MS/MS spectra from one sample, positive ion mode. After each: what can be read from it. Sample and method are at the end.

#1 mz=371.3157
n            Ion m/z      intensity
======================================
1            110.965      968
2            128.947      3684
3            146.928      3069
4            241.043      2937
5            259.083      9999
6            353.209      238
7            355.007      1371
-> Composition C22H43O4+; not identified further. This scan alone may not settle the call. Much of the strong signal is not assigned to this ion. Observed at 11.9 min.

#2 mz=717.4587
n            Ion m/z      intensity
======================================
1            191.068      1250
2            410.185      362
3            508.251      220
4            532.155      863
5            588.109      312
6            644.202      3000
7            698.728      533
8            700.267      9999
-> Tentative composition C42H61N4O6+. This scan alone may not settle the call. Much of the strong signal is not assigned to this ion. Observed at 10.5 min.

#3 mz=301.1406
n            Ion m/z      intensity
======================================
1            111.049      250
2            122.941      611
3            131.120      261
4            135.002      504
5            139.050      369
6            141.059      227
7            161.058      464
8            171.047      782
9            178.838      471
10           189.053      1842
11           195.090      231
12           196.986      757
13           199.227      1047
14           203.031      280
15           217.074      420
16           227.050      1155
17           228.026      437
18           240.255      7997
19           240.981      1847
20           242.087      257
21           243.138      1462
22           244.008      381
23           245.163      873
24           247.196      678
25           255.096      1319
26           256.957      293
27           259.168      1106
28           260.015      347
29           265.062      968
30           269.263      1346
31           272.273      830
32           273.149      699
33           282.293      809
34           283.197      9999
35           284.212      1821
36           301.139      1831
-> Composition C16H22NaO4+; not identified further. This ion alone may not settle the call. Much of the strong signal is not assigned to this ion. Observed at 11.4 min.

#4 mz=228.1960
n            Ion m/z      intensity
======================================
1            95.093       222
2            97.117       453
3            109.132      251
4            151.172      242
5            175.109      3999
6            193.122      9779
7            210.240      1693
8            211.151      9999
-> Tentative composition C13H26NO2+. This scan alone may not settle the call. Much of the strong signal is not assigned to this ion. Observed at 10.3 min.

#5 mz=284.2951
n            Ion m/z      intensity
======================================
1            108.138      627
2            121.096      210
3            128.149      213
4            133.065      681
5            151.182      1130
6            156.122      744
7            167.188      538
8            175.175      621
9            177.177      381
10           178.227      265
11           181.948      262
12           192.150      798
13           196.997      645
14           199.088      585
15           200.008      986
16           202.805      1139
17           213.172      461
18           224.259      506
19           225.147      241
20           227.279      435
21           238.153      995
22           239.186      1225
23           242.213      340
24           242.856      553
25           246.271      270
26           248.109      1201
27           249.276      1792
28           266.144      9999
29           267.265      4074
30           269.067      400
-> Tentative composition C18H38NO+. Much of the strong signal is not assigned to this ion. Observed at 10.4 min.

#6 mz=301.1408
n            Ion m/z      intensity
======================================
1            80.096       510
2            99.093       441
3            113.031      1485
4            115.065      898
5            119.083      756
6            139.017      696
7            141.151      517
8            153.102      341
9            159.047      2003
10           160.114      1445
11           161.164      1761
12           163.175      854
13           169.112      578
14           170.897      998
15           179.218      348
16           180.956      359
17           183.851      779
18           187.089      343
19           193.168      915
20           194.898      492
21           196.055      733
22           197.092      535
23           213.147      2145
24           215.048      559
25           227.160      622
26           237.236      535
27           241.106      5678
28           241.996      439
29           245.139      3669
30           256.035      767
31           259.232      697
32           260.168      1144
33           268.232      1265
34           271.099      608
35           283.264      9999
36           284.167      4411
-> Tentative composition C16H22NaO4+. This scan alone may not settle the call. Much of the strong signal is not assigned to this ion. Observed at 10.9 min.

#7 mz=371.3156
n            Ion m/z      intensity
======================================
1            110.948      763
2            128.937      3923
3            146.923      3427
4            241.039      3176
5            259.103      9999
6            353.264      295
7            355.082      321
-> Composition C22H43O4+; not identified further. This scan alone may not settle the call. Much of the strong signal is not assigned to this ion. Observed at 11.6 min.

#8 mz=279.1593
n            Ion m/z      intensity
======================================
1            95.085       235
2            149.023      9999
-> [M+H]+ of C16H22O4; a weak lead is Dibutyl phthalate, CCCCOC(=O)c1ccccc1C(=O)OCCCC or something close to it. Estimated probability 0.52. Observed at 10.6 min.
Candidates for C16H22O4 [M+H]+, with the chance of each: Dibutyl phthalate, CCCCOC(=O)c1ccccc1C(=O)OCCCC 0.52; Diisobutyl phthalate, CC(C)COC(=O)c1ccccc1C(=O)OCC(C)C 0.07; MEHP, CCCCC(CC)COC(=O)c1ccccc1C(=O)O 0.05; none of these 0.36
Assigned peaks: 149.023: C8H5O3+

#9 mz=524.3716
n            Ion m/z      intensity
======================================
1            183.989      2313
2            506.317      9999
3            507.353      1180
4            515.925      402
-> Composition C26H55NO7P+; not identified further. This scan alone may not settle the call. Much of the strong signal is not assigned to this ion. Observed at 10.4 min.

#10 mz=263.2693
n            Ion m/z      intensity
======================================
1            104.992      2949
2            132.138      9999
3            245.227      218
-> Tentative composition C14H35N2O2+. This scan alone may not settle the call. Estimated probability 0.73. Observed at 10.6 min.
Assigned peaks: 132.138: C7H18NO+

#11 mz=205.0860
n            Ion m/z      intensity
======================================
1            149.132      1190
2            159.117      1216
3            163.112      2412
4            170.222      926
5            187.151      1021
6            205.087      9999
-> Tentative composition C12H13O3+. This scan alone may not settle the call. Observed at 11.5 min.

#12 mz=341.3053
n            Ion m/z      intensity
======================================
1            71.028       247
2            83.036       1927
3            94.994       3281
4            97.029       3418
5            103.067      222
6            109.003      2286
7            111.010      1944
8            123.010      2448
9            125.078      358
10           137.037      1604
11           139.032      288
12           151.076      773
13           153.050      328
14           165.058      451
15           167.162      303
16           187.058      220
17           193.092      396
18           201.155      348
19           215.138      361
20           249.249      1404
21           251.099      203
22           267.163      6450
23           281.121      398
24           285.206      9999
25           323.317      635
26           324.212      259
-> Tentative composition C21H41O3+. This scan alone may not settle the call. Much of the strong signal is not assigned to this ion. Observed at 11.7 min.

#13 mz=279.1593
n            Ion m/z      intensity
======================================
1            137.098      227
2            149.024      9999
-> [M+H]+ of C16H22O4; a weak lead is Dibutyl phthalate, CCCCOC(=O)c1ccccc1C(=O)OCCCC or something close to it. Class: Benzene and substituted derivatives. Estimated probability 0.52. Observed at 11.6 min.
Candidates for C16H22O4 [M+H]+, with the chance of each: Dibutyl phthalate, CCCCOC(=O)c1ccccc1C(=O)OCCCC 0.52; Diisobutyl phthalate, CC(C)COC(=O)c1ccccc1C(=O)OCC(C)C 0.07; MEHP, CCCCC(CC)COC(=O)c1ccccc1C(=O)O 0.05; none of these 0.36
Assigned peaks: 149.024: C8H5O3+

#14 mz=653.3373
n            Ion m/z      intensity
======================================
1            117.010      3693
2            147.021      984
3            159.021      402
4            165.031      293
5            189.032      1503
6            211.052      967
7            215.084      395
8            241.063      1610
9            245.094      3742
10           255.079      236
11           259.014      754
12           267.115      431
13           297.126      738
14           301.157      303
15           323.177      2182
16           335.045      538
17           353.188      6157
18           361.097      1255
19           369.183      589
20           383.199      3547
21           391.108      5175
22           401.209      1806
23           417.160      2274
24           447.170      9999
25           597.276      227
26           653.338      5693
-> Tentative composition C34H55O8P2+. Estimated probability 0.57. Observed at 11.7 min.
Assigned peaks: 653.338: C34H55O8P2+ (precursor); 447.170: C20H33O7P2+; 417.160: C19H31O6P2+; 391.108: C16H25O7P2+; 383.199: C20H32O5P+; 369.183: C19H30O5P+; 361.097: C15H23O6P2+; 353.188: C19H30O4P+; 335.045: C12H17O7P2+; 323.177: C18H28O3P+; 297.126: C15H22O4P+; 267.115: C14H20O3P+; 259.014: C6H13O7P2+; 245.094: C11H18O4P+; 241.063: C11H14O4P+; 211.052: C10H12O3P+; 189.032: C7H10O4P+; 159.021: C6H8O3P+; 147.021: C5H8O3P+

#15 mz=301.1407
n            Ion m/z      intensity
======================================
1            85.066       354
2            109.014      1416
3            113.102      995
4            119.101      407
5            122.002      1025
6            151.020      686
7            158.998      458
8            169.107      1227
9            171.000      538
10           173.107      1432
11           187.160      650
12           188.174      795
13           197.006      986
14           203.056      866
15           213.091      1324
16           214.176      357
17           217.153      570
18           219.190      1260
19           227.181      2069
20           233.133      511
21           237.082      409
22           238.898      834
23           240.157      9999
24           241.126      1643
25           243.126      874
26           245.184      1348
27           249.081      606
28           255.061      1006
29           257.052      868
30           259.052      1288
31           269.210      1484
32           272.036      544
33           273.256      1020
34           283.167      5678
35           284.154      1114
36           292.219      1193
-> Composition C16H22NaO4+; not identified further. This ion alone may not settle the call. Much of the strong signal is not assigned to this ion. Observed at 10.5 min.

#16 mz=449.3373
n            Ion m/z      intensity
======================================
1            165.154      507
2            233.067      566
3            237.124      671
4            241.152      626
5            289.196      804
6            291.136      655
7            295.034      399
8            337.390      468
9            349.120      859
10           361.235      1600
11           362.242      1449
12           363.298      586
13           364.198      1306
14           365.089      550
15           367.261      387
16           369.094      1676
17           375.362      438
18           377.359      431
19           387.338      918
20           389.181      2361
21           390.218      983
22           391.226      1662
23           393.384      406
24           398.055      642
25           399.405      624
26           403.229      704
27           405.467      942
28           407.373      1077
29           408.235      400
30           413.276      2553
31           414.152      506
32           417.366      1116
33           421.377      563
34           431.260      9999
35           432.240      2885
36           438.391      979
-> Tentative composition C26H45N2O4+. This scan alone may not settle the call. Much of the strong signal is not assigned to this ion. Observed at 11.4 min.

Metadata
Species: Homo sapiens
Mass spectrometer: LTQ Velos ETD
Study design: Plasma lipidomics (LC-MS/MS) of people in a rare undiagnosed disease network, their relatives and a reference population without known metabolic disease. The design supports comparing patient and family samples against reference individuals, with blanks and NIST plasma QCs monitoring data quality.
Method: LC-MS/MS lipidomics positive mode
Material: blood plasma
Clinical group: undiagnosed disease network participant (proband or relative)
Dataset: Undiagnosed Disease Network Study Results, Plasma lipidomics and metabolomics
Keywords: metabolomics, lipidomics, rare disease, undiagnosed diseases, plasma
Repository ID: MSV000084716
